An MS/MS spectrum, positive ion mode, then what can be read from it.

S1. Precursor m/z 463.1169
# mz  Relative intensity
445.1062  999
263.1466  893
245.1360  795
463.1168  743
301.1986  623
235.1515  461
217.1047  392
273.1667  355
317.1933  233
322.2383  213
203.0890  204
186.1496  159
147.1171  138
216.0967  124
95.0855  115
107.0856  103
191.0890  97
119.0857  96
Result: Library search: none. Candidate ion formulas, none certain: C21H23N2O8S+ (71% of fragment height). Mass differences fit H2O to 445.1062. Fragments with one fitting formula: 147.1171 C11H15+, 119.0857 C9H11+, 107.0856 C8H11+, 95.0855 C7H11+. Retention 10.0 min.

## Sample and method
Source given for the study: environmental samples
Acquired on: Q Exactive
Study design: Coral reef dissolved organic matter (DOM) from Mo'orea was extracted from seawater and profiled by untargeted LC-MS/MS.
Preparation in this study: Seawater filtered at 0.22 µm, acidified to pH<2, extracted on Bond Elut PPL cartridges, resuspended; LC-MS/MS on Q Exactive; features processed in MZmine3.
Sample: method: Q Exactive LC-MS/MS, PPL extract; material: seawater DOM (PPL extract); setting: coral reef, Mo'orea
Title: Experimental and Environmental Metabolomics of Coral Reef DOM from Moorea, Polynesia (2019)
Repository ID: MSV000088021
